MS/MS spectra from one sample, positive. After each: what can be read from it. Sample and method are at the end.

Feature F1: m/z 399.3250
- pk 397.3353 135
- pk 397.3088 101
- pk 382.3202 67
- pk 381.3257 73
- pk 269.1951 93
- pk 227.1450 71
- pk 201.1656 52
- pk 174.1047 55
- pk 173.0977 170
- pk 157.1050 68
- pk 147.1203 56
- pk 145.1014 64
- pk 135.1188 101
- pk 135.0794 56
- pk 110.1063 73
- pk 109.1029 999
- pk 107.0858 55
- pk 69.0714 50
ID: Small ions: 135.1188 C10H15+, 109.1029 C8H13+, 69.0714 C5H9+. Formula candidates: C22H43N2O4+ (score 0.32, explains 64%). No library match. Eluted at 521 s.

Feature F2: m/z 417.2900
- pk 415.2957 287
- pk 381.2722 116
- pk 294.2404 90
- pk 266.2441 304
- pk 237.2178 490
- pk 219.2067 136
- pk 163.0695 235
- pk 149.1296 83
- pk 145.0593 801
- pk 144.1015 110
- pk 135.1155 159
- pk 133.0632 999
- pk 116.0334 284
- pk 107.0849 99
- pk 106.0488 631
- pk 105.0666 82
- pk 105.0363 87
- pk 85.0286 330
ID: Small ions: 116.0334 C4H6NO3+. No confident formula. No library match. Eluted at 381 s.

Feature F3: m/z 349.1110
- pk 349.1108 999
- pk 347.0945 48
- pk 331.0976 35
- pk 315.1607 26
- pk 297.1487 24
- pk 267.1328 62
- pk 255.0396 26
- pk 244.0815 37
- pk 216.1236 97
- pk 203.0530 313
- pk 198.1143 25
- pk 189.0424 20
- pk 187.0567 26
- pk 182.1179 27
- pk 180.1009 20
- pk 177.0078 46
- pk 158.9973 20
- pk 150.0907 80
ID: Precursor loses C6H10O4 to 203.0530. No confident formula. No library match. Eluted at 16 s.

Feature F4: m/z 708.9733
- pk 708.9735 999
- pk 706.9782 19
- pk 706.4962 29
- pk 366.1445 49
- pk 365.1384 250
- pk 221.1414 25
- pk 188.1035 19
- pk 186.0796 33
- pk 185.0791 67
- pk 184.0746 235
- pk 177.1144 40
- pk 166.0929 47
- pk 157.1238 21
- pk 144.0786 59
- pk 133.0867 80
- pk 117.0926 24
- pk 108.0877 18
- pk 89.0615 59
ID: Small ions: 117.0926 C6H13O2+, 89.0615 C4H9O2+. No confident formula. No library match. Eluted at 539 s.

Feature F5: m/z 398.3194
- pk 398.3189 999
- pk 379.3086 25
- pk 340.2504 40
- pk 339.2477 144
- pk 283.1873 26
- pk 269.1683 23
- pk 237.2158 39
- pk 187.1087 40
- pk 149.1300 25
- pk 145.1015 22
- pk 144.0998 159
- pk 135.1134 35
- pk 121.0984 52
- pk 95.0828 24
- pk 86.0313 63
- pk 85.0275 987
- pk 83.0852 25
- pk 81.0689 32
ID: Precursor loses C3H9N to 339.2477. Formula candidates: C25H40N3O+ (score 0.13, explains 50%). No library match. Eluted at 402 s.

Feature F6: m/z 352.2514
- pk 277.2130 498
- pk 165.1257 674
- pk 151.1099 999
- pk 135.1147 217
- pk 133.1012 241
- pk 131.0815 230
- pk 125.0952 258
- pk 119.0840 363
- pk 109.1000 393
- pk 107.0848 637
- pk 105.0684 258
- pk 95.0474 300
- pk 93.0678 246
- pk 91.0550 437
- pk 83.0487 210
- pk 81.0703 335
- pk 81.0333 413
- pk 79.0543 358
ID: Assigned ions: 107.0848 C8H11+, 91.0550 C7H7+, 81.0333 C5H5O+, 79.0543 C6H7+. Composition C20H34NO4+; not identified further. Eluted at 382 s.

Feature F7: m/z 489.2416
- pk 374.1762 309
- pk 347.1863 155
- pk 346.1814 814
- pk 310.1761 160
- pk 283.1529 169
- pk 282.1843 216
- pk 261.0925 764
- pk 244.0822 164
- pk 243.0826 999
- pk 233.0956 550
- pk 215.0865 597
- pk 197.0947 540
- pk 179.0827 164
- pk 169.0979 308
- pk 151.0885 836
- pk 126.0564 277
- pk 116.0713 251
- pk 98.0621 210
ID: Small ions: 116.0713 C5H10NO2+. No confident formula. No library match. Eluted at 172 s.

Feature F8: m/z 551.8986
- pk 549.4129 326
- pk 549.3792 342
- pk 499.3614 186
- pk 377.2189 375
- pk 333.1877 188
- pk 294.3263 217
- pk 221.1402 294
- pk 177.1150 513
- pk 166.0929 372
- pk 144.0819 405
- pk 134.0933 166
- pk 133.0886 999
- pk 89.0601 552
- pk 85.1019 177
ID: Small ions: 144.0819 C10H10N+, 89.0601 C4H9O2+, 85.1019 C6H13+. No confident formula. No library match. Eluted at 549 s.

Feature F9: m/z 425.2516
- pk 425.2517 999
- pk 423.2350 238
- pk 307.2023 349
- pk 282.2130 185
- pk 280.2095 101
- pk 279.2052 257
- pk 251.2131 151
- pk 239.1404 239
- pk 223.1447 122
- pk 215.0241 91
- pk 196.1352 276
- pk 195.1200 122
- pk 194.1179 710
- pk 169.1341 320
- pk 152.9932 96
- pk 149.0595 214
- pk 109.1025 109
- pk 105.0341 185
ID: Small ions: 109.1025 C8H13+. No confident formula. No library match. Eluted at 287 s.

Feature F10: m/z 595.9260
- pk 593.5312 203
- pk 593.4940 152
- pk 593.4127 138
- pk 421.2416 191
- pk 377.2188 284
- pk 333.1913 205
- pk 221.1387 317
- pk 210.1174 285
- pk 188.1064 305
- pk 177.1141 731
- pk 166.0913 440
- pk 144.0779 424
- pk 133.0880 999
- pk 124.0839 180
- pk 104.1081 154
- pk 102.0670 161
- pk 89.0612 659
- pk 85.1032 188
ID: Small ions: 104.1081 C5H14NO+, 89.0612 C4H9O2+. No confident formula. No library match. Eluted at 546 s.

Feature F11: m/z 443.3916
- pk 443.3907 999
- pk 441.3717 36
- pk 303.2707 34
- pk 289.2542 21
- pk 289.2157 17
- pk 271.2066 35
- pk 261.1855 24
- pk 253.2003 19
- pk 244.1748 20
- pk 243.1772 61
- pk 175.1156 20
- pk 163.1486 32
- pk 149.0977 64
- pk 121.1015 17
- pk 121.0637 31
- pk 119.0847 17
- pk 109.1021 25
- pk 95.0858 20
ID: Tentative composition C30H51O2+. Estimated probability 0.84. Eluted at 559 s.

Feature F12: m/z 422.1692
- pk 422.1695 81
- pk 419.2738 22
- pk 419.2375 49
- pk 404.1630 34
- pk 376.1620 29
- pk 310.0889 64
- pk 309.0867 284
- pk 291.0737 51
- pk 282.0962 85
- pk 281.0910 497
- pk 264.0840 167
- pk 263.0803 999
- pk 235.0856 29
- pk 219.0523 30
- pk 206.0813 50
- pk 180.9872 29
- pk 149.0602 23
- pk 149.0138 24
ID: Likely formula C23H23N3O5 ([M+H]+, ion C23H24N3O5+). This scan alone may not settle the call. Estimated probability 0.78. Eluted at 326 s.
Possible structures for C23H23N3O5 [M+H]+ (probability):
CC(C)CC(NC(=O)c1cc2c([nH]c3ccccc32)c(-c2ccc(CO)o2)n1)C(=O)O (in silico): 0.09
CCC(C)C(NC(=O)c1cc2c([nH]c3ccccc32)c(-c2ccc(CO)o2)n1)C(=O)O (in silico): 0.07
something else: 0.84

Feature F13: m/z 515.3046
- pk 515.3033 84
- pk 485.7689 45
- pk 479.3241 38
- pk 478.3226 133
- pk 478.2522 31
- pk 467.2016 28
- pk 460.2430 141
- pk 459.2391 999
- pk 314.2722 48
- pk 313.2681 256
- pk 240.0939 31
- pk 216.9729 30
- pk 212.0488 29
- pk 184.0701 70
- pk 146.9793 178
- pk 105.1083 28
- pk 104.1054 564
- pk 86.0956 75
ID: Precursor loses C4H8 to 459.2391. Small ions: 86.0956 C5H12N+. No confident formula. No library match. Eluted at 392 s.

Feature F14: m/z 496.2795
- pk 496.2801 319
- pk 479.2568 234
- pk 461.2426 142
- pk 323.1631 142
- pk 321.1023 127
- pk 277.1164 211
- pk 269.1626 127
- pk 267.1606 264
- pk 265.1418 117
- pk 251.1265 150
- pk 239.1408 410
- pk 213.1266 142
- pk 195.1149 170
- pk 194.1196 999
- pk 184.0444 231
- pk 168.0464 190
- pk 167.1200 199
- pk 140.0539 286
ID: Precursor loses H2O + NH3 to 461.2426. Small ions: 167.1200 C9H15N2O+. Formula candidates: C23H38N5O7+ (score 0.18, explains 92%). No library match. Eluted at 192 s.

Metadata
Species: Homo sapiens
MS platform: maXis
Preparation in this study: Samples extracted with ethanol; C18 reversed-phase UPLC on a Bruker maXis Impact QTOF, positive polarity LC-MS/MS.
Material: feces
Clinical group: healthy late preterm infant
Method: C18 RP-UPLC maXis Impact positive mode
Keywords: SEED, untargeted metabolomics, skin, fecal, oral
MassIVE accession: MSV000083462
